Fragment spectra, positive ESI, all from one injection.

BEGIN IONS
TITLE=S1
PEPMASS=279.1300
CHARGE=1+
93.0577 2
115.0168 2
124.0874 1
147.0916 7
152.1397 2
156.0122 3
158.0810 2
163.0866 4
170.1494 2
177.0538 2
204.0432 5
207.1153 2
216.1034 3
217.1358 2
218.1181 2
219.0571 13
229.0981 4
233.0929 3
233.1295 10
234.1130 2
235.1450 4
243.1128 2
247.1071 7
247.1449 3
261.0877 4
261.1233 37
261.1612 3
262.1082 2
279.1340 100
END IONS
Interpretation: Fragments with one fitting formula: 158.0810 C7H12NO3+. No confident formula. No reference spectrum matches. Eluted at 2.8 min.

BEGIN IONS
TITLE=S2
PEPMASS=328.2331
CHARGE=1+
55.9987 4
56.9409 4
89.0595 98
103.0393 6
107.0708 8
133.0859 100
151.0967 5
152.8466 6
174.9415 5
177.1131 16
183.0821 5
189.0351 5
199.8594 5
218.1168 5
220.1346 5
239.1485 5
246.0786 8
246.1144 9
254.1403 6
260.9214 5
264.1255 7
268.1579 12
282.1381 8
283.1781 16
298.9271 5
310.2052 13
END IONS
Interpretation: [M+NH4]+ of C14H30O7; best candidate, uncertain: CCOCCOCCOCCOCCOCCOCCO. A better scan would help confirm this. Estimated probability 0.53. Eluted at 2.9 min.
Candidates for C14H30O7 [M+NH4]+, with the chance of each: CCOCCOCCOCCOCCOCCOCCO: 0.53; none of these: 0.47

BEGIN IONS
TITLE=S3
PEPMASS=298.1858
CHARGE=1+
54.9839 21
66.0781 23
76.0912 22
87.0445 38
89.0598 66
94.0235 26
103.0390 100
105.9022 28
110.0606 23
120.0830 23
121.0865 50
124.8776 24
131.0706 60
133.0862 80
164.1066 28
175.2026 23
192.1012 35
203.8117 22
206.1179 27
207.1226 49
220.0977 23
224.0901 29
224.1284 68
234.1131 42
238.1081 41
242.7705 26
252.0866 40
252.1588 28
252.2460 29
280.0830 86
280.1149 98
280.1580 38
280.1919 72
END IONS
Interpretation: Losses from the precursor: C3H9NO2 to 207.1226. Composition C12H28NO7+; not identified further. A better scan would help confirm this. Eluted at 2.9 min.

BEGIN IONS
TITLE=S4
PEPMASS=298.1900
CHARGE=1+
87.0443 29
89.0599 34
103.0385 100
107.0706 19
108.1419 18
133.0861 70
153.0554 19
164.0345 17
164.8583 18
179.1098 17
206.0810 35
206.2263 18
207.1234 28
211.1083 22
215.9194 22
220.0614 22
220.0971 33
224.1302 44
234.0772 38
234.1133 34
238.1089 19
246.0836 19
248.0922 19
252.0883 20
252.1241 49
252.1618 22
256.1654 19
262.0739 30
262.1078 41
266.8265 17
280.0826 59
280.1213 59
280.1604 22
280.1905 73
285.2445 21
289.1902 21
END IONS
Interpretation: Fragments with one fitting formula: 133.0861 C6H13O3+, 107.0706 C4H11O3+, 89.0599 C4H9O2+, 87.0443 C4H7O2+. Possible markers: 133.0861 (polyethylene glycol unit), 89.0599 (polyethylene glycol unit). No confident formula. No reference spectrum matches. Eluted at 3.0 min.

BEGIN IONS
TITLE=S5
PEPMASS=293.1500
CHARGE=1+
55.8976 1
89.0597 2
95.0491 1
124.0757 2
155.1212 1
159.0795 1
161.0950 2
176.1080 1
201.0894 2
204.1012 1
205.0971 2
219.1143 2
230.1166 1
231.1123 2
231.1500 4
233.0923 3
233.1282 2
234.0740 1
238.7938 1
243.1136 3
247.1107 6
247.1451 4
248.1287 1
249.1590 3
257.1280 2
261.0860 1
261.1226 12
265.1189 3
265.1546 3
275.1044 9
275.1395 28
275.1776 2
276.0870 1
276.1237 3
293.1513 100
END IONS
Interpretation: Losses from the precursor: H2O to 275.1395, CH4O to 261.1226, CO2 to 249.1590, CH2O2 to 247.1451. Fragments with one fitting formula: 124.0757 C7H10NO+, 89.0597 C4H9O2+. No confident formula. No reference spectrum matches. Eluted at 3.0 min.

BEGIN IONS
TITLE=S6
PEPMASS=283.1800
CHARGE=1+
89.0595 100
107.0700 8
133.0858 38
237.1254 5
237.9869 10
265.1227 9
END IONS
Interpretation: Fragments with one fitting formula: 133.0858 C6H13O3+, 107.0700 C4H11O3+, 89.0595 C4H9O2+. Possible markers: 133.0858 (polyethylene glycol unit), 89.0595 (polyethylene glycol unit). No confident formula. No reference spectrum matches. Eluted at 3.1 min.

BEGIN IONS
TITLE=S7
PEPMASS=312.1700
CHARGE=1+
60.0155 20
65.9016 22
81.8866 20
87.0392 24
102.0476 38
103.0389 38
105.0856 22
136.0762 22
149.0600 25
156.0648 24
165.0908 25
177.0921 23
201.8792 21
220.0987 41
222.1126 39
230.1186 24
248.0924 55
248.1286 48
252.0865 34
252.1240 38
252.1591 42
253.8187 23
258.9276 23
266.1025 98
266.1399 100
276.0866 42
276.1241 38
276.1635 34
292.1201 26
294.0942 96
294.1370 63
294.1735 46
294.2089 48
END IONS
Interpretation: Fragments with one fitting formula: 136.0762 C8H10NO+, 103.0389 C4H7O3+. Possible markers: 136.0762 (tyrosine immonium). No confident formula. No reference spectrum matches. Eluted at 3.1 min.

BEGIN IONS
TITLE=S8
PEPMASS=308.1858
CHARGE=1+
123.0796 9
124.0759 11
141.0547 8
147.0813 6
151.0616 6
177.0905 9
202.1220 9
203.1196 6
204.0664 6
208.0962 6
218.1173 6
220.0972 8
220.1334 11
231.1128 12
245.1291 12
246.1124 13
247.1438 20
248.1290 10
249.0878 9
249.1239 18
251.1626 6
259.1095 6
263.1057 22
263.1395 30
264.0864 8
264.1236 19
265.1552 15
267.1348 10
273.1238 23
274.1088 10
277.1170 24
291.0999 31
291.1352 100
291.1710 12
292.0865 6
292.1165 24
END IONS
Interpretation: Likely metal adduct ion. Estimated probability 0.80. Eluted at 3.1 min.

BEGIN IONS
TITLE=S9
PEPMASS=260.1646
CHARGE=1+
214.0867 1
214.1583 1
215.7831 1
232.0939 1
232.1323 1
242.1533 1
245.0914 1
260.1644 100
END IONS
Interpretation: Losses from the precursor: H2O to 242.1533, C2H4 to 232.1323, CH2O2 to 214.1583. Composition C16H22NO2+; not identified further. Eluted at 3.1 min.

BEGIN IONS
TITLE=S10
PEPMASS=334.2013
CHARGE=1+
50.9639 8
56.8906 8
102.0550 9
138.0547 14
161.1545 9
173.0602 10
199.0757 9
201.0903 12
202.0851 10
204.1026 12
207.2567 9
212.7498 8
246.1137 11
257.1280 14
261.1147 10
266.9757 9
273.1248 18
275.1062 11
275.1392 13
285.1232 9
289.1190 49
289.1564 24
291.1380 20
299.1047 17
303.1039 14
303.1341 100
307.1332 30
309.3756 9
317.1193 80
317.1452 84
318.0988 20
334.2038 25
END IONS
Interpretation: Likely metal adduct ion. Estimated probability 0.53. Eluted at 3.2 min.

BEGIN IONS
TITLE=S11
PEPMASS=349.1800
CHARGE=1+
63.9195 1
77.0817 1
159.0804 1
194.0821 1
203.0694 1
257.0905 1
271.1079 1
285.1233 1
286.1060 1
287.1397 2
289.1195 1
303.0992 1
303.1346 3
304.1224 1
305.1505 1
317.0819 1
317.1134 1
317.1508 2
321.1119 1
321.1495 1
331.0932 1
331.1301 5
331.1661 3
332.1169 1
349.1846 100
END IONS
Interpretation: Losses from the precursor: C2H4 to 321.1495, C2H7N to 304.1224. No confident formula. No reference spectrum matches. Eluted at 3.2 min.

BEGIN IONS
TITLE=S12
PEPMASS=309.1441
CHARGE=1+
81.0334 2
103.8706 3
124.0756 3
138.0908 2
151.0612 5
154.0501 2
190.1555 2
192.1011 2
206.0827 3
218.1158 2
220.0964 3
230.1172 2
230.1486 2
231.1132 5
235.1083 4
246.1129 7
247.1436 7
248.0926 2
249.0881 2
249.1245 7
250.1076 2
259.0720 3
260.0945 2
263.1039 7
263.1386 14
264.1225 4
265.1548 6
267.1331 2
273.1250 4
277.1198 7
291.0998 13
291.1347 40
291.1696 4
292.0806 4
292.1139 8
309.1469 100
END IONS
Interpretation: Losses from the precursor: CO2 to 265.1548, CH3NO to 264.1225, CH2O2 to 263.1386. Fragments with one fitting formula: 154.0501 C7H8NO3+, 151.0612 C6H7N4O+, 124.0756 C7H10NO+, 81.0334 C5H5O+. No confident formula. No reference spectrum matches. Eluted at 3.2 min.

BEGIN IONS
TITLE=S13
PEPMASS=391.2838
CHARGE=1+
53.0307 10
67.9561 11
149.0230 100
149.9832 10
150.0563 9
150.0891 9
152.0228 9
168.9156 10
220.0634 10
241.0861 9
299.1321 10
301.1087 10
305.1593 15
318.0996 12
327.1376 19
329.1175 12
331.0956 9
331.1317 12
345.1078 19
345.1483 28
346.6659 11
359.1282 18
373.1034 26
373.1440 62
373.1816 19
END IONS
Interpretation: C24H39O4+; most likely C24H38O4 as [M+H]+. No structure assigned. Eluted at 3.3 min.

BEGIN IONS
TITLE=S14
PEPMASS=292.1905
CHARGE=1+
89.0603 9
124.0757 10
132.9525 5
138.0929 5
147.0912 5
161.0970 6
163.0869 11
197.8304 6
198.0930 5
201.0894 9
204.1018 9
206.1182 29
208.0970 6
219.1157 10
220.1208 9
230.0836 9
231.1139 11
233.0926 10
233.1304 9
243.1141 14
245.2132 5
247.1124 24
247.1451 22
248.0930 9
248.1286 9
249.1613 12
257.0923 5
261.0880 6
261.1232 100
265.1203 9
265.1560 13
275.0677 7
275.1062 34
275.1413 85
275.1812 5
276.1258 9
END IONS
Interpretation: Likely calcium adduct ion: CaC11H30N3O3+. Estimated probability 0.50. Eluted at 3.3 min.

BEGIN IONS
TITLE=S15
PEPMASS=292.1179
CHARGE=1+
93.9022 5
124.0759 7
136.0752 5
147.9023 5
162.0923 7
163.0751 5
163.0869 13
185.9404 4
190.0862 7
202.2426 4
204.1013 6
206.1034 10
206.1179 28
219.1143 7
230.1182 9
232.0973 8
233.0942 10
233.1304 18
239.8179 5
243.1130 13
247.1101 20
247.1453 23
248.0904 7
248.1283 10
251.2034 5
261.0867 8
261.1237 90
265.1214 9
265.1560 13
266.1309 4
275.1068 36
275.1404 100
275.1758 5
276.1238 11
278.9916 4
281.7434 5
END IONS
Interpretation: Losses from the precursor: C3H2O3 to 206.1179. Tentative composition C15H18NO5+. This ion alone may not settle the call. Much of the strong signal is not assigned to this ion. Eluted at 3.3 min.

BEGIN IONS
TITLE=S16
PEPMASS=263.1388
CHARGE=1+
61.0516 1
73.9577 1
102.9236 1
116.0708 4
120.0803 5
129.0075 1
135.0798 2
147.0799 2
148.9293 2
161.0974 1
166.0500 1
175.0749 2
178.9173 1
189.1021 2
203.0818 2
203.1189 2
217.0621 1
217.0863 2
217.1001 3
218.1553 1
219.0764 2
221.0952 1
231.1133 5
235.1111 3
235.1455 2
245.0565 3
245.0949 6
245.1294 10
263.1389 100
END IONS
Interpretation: Losses from the precursor: CH4O to 231.1133. Composition C14H19N2O3+; not identified further. Eluted at 3.4 min.

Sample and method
Source given for the study: environmental samples
Instrument: Q Exactive
Preparation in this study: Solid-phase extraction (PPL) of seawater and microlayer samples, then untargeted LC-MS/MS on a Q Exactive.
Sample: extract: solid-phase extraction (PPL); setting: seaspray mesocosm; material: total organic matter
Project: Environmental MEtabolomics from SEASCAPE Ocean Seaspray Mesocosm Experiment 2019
